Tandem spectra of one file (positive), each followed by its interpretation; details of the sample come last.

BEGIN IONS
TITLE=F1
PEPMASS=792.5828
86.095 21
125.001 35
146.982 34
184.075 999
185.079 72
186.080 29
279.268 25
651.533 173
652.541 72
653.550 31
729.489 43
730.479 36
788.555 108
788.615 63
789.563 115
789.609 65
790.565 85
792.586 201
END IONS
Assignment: Likely the lipid PC O-38:6 (C46H82NO7P, [M+H]+). It comes off at 662 s.

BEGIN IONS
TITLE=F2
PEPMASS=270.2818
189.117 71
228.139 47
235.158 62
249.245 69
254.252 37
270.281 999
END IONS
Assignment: Ion formula probably C17H36NO+. This scan alone may not settle the call. It comes off at 668 s.

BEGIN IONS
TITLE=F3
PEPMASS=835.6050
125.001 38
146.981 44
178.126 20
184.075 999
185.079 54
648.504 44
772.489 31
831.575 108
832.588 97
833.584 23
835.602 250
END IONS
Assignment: A weak lead: PC 40:6, C48H84NO8P, [M+H]+. What was isolated is the M+1 isotope of that ion. It comes off at 669 s.

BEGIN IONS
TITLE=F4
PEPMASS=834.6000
86.098 36
125.001 26
146.983 90
184.075 999
185.080 66
186.078 20
647.503 84 C36H72O7P+
648.501 59 C35H71NO7P+
771.491 47
772.498 56
773.493 20
830.568 335
831.570 328
832.578 114
834.599 472 C48H85NO8P+ precursor
END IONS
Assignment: Likely the lipid PC 40:6 (C48H84NO8P, [M+H]+). It comes off at 669 s.

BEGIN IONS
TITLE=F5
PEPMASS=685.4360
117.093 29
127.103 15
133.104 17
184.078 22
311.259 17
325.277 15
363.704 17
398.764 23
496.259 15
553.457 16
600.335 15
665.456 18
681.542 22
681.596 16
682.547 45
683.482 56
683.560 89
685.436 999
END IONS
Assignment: Ion formula C42H63NaO4P+; adduct and structure open. This ion alone may not settle the call. It comes off at 674 s.

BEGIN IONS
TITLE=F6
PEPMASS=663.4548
251.048 100
299.258 268
327.081 282
383.146 248 C22H24O4P+
384.148 96
439.202 359 C26H32O4P+
440.207 153
495.264 523 C30H40O4P+
496.268 213
497.271 183
521.500 89
551.325 506 C34H48O4P+
552.331 225
607.390 308 C38H56O4P+
608.413 89
660.479 159
661.526 291
663.451 999 C42H64O4P+ precursor
END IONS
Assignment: [M+H]+ of C42H63O4P; a weak lead is Tris(2,4-di-tert-butylphenyl)phosphate, CC(C)(C)c1ccc(OP(=O)(Oc2ccc(C(C)(C)C)cc2C(C)(C)C)Oc2ccc(C(C)(C)C)cc2C(C)(C)C)c(C(C)(C)C)c1 or something close to it. Likely class: Organic phosphoric acids and derivatives. It comes off at 675 s.
Possible structures for C42H63O4P [M+H]+ (probability): Tris(2,4-di-tert-butylphenyl)phosphate, CC(C)(C)c1ccc(OP(=O)(Oc2ccc(C(C)(C)C)cc2C(C)(C)C)Oc2ccc(C(C)(C)C)cc2C(C)(C)C)c(C(C)(C)C)c1: 0.43; tris(2,6-ditert-butylphenyl) phosphate, CC(C)(C)c1cccc(C(C)(C)C)c1OP(=O)(Oc1c(C(C)(C)C)cccc1C(C)(C)C)Oc1c(C(C)(C)C)cccc1C(C)(C)C: 0.04; not listed: 0.53

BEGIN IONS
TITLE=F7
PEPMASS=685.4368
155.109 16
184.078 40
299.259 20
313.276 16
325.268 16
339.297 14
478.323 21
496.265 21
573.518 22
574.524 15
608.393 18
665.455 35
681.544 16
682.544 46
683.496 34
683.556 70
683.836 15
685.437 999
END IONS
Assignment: Ion formula C42H63NaO4P+; adduct and structure open. This ion alone may not settle the call. It comes off at 676 s.

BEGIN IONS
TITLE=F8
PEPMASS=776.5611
86.097 135 C5H12N+
125.001 44 C2H6O4P+
146.984 844 C4H4O4P+
184.075 999
385.277 84
386.280 33
465.237 52
575.505 317 C37H67O4+
576.512 83
597.487 678
598.491 155
635.535 47
721.478 597
722.479 178
772.524 41
773.531 42
774.548 61
776.557 190 C45H79NO7P+ precursor
END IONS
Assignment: Ion formula probably C45H79NO7P+. It comes off at 676 s.

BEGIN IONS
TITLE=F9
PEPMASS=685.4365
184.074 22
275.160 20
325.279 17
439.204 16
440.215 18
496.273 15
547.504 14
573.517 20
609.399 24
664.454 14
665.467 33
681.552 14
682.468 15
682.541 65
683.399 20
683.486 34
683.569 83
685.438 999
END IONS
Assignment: Ion formula probably C42H63NaO4P+. This ion alone may not settle the call. It comes off at 677 s.

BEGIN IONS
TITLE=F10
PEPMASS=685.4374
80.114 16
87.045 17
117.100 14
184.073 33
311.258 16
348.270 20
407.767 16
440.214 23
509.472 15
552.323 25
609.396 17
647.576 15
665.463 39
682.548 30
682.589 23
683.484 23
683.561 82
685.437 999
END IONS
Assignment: Small ions: 87.045 C4H7O2+. No confident formula. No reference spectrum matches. It comes off at 679 s.

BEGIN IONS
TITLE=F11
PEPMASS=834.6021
86.097 23
125.002 36
146.984 97 C4H4O4P+
184.076 999
185.079 58
647.502 96 C36H72O7P+
648.506 62 C35H71NO7P+
771.500 61
772.498 39
830.568 200
831.572 231
832.572 69
834.602 339 C48H85NO8P+ precursor
END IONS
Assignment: Likely the lipid PC 40:6 (C48H84NO8P, [M+H]+). It comes off at 680 s.

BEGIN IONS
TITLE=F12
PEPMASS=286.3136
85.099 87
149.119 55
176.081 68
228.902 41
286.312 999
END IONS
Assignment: Ion formula probably C18H40NO+. This scan alone may not settle the call. It comes off at 682 s.

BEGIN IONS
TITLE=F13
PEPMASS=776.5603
86.096 105 C5H12N+
124.998 36
146.983 615 C4H4O4P+
184.075 999
385.277 175
386.279 38
387.289 44 C25H39O3+
392.294 62
465.234 47
575.505 223 C37H67O4+
576.511 77
597.485 514
598.491 150
635.540 83
721.479 461
722.484 139
773.531 37
776.558 205 C45H79NO7P+ precursor
END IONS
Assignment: Ion formula probably C45H79NO7P+. It comes off at 684 s.

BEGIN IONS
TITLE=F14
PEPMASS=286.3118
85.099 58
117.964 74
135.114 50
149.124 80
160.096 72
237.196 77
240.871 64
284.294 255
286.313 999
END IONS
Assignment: Ion formula probably C18H40NO+. It comes off at 687 s.

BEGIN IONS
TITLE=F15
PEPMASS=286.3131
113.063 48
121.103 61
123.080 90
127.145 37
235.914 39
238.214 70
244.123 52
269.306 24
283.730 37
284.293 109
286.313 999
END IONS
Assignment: Ion formula C18H40NO+; adduct and structure open. This scan alone may not settle the call. It comes off at 689 s.

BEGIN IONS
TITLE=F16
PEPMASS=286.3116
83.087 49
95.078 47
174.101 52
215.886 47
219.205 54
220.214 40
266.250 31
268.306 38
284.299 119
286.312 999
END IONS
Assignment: Ion formula probably C18H40NO+. It comes off at 691 s.

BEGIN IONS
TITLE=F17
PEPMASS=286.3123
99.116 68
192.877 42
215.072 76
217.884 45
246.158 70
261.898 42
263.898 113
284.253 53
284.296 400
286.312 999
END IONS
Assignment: Ion formula C18H40NO+; adduct and structure open. This scan alone may not settle the call. It comes off at 694 s.

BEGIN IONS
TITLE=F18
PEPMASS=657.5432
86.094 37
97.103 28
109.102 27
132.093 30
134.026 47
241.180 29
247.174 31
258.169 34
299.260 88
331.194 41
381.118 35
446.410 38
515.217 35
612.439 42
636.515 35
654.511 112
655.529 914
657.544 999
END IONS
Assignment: Ion formula probably C40H74NaO5+. This scan alone may not settle the call. It comes off at 694 s.

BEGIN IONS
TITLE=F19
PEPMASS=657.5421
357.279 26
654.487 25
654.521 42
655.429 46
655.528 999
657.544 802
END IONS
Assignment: Ion formula probably C40H74NaO5+. This scan alone may not settle the call. It comes off at 708 s.

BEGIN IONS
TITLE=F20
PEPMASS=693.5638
86.096 31
108.088 33
117.092 62 C6H13O2+
123.117 38
125.002 83 C2H6O4P+
166.128 63
175.135 73
184.076 999
185.077 94
215.152 31
307.268 35
551.504 253
552.464 34
552.531 113
553.537 36
690.555 132
691.549 69
693.566 792 C37H78N2O7P+ precursor
END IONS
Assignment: C37H78N2O7P+; most likely C37H77N2O7P as [M+H]+. No structure assigned. This scan alone may not settle the call. It comes off at 709 s.

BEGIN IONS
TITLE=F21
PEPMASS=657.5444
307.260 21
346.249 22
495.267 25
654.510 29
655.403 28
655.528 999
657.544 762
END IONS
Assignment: Ion formula C40H74NaO5+; adduct and structure open. It comes off at 720 s.

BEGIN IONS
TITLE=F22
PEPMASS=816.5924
86.096 30
125.001 29
146.984 63
153.141 23
184.076 999
185.078 140
186.081 64
635.507 42
656.623 51
755.501 27
757.519 145 C43H75NaO7P+
758.520 79 C42H74NNaO7P+
759.493 40
812.610 305
813.617 76
814.581 69
814.636 38
816.589 373 C46H84NNaO7P+ precursor
END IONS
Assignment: Ion formula probably C46H84NNaO7P+. Likely class: Glycerophospholipids. It comes off at 720 s.

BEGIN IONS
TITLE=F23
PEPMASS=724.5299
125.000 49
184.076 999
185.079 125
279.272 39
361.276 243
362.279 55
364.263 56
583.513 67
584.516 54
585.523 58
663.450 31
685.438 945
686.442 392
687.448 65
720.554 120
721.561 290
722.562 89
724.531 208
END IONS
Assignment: Ion formula probably C41H75NO7P+. This scan alone may not settle the call. Much of the strong signal is not assigned to this ion. It comes off at 721 s.

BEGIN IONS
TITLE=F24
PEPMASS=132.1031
86.096 933 C5H12N+
102.945 24
117.958 27
132.104 999 C6H14NO2+ precursor
END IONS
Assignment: C6H14NO2+; most likely C6H13NO2 as [M+H]+. No structure assigned. Likely class: Carboxylic acids and derivatives. It comes off at 722 s.
Possible structures for C6H13NO2 [M+H]+ (probability): Isoleucine, CCC(C)C(N)C(=O)O: 0.30; Leucine, CC(C)CC(N)C(=O)O: 0.06; not listed: 0.64

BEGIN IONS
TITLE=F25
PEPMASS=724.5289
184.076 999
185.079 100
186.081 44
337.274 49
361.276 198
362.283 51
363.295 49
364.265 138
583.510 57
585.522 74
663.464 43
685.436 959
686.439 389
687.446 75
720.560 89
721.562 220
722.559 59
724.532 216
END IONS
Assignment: Ion formula probably C41H75NO7P+. This scan alone may not settle the call. It comes off at 722 s.

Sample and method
Species: Mus musculus
MS platform: maXis
Preparation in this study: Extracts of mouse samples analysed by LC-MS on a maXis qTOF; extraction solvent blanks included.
Run details: genotype: Cd8a knockout; model: MUP-uPA
Project: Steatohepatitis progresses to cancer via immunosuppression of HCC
